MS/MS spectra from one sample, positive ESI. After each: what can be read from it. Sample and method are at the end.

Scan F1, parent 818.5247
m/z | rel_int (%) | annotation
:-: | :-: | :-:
146.9802 | 8 | 
184.0715 | 100 | 
185.0748 | 7 | 
635.4592 | 46 | 
636.4630 | 17 | 
637.4733 | 15 | 
638.4738 | 6 | 
759.4498 | 23 | C41H69NaO9P+ loss of C3H9N
760.4529 | 10 | 
761.4658 | 11 | C41H71NaO9P+ loss of C3H7N
762.4697 | 4 | 
816.5685 | 7 | 
818.5233 | 23 | precursor
Call: Best ion formula, uncertain: C44H78NNaO9P+. Estimated probability 0.83. tR 9.4 min.

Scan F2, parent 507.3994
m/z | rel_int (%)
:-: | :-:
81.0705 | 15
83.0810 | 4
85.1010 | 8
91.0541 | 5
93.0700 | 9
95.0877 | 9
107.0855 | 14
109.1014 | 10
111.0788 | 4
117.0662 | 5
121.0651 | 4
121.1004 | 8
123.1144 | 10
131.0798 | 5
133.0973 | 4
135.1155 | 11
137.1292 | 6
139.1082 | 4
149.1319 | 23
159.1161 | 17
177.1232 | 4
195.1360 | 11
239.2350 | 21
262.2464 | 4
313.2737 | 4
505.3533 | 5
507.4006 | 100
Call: Low-mass fragments fit 131.0798 C5H11N2O2+, 85.1010 C6H13+, 81.0705 C6H9+. No formula scored well. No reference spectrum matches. tR 9.4 min.

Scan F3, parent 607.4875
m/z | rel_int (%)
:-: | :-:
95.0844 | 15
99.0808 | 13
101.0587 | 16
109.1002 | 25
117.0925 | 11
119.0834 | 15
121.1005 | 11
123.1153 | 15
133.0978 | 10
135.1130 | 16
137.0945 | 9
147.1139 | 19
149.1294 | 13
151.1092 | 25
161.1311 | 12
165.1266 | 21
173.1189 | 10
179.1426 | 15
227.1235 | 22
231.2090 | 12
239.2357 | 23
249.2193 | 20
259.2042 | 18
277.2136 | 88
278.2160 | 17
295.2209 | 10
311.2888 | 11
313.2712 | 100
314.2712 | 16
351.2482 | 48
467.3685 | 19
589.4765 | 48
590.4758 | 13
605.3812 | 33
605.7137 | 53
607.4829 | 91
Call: Precursor loses H2O to 589.4765. No formula scored well. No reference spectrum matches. tR 9.4 min.

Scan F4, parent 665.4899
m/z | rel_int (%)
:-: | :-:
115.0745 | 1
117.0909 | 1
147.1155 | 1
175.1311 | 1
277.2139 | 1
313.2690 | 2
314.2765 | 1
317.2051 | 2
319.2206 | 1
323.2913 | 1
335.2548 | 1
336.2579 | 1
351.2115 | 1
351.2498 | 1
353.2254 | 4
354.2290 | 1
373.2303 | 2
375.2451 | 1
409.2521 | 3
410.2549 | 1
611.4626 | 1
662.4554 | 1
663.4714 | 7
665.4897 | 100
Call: Best ion formula, uncertain: C37H70NaO8+. tR 9.5 min.

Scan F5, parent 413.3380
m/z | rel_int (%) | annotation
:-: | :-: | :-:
69.0709 | 3 | C5H9+
81.0688 | 2 | C6H9+
83.0874 | 2 | C6H11+
107.0500 | 2 | C7H7O+
107.0843 | 2 | C8H11+
109.1016 | 2 | C8H13+
125.0589 | 2 | C7H9O2+
125.1306 | 4 | 
131.0836 | 2 | 
133.0983 | 2 | 
135.0786 | 2 | C9H11O+
135.1175 | 3 | C10H15+
145.1003 | 3 | C11H13+
147.1151 | 4 | C11H15+
149.1317 | 4 | C11H17+
157.0997 | 4 | C12H13+
159.1140 | 6 | 
163.1118 | 2 | C11H15O+
163.1481 | 2 | C12H19+
173.1270 | 2 | 
175.1125 | 5 | C12H15O+
189.1598 | 2 | 
199.1445 | 3 | 
201.1244 | 2 | 
215.1450 | 2 | C15H19O+
251.1769 | 2 | 
253.1945 | 2 | C19H25+
269.1864 | 4 | 
271.2035 | 5 | C19H27O+
272.2072 | 1 | 
287.2336 | 2 | 
289.2111 | 2 | 
377.3111 | 3 | 
395.3276 | 19 | C28H43O+ loss of H2O
396.3290 | 5 | 
413.3375 | 100 | precursor
Call: Ion C28H45O2+, likely [M+H]+ of C28H44O2; structure open. Likely class: Steroids and steroid derivatives. Estimated probability 0.83. tR 9.5 min.

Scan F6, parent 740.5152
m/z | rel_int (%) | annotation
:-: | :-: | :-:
101.0589 | 4 | 
115.0755 | 6 | C6H11O2+
117.0904 | 14 | C6H13O2+
121.1010 | 3 | 
135.1154 | 6 | C10H15+
145.0507 | 3 | 
147.1125 | 4 | 
149.1305 | 6 | 
159.1130 | 4 | 
163.0614 | 4 | 
175.1338 | 10 | C9H19O3+
184.0715 | 7 | C5H15NO4P+
243.2086 | 6 | C18H27+
261.2198 | 6 | C18H29O+
265.2485 | 12 | 
304.2598 | 7 | 
308.2918 | 5 | C20H38NO+
309.2778 | 20 | C20H37O2+
310.2787 | 10 | 
317.2435 | 9 | 
323.2922 | 27 | C21H39O2+
324.2938 | 11 | 
335.2581 | 4 | 
339.2827 | 5 | 
397.3784 | 25 | C29H49+
398.3702 | 4 | 
599.4993 | 100 | 
600.4391 | 4 | C33H63NO6P+
600.4993 | 39 | C38H66NO4+
601.5074 | 6 | 
736.9825 | 3 | 
737.4726 | 6 | 
737.5461 | 4 | 
737.7988 | 5 | 
738.4925 | 7 | 
738.9805 | 4 | 
Call: Best ion formula, uncertain: C41H75NO8P+. Estimated probability 0.61. tR 9.7 min.

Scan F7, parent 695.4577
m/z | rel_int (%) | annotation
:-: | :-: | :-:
117.0903 | 5 | C6H13O2+
121.0989 | 5 | 
157.1230 | 4 | 
175.1350 | 4 | 
261.2174 | 10 | C16H30NaO+
263.2321 | 4 | 
277.2148 | 3 | 
309.2737 | 4 | 
317.2456 | 3 | 
335.2550 | 6 | 
337.2722 | 5 | 
353.2274 | 4 | 
523.4466 | 8 | 
524.4495 | 4 | 
541.4570 | 10 | 
542.4542 | 6 | 
557.4506 | 12 | 
558.4542 | 4 | 
597.4805 | 100 | C37H66NaO4+ loss of H3PO4
598.4841 | 48 | 
599.4850 | 12 | 
677.4479 | 3 | 
692.4514 | 3 | 
692.5037 | 11 | 
693.5201 | 31 | 
695.4577 | 24 | precursor
Call: Ion C37H69NaO8P+, likely [M+Na]+ of C37H69O8P; structure open. Likely class: Glycerophospholipids. This scan alone may not settle the call. Estimated probability 0.82. tR 9.9 min.

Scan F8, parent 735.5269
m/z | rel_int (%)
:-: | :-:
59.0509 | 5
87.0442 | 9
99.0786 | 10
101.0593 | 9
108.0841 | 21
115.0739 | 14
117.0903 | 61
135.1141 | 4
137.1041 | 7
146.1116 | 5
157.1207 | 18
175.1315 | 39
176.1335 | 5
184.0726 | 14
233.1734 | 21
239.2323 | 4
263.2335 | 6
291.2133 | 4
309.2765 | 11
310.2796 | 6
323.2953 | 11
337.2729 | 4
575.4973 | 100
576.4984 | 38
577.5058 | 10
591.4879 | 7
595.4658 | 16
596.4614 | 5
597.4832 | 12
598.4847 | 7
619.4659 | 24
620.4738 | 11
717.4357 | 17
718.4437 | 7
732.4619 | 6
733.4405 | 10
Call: Low-mass fragments fit 87.0442 C4H7O2+, 59.0509 C3H7O+. No formula scored well. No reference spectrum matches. tR 9.9 min.

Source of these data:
Source given for the study: food metagenome
Mass spectrometer: maXis
Study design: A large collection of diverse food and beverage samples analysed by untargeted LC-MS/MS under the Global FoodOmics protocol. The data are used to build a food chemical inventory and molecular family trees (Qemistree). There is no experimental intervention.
Preparation in this study: Food samples extracted following Global FoodOmics protocol; analysed by untargeted LC-MS/MS on a maXis qTOF instrument; injection volume and dilution vary.
This injection: method: dilution 1x; material: soylent
Data set: GFOP - subsets - Qemistree
MassIVE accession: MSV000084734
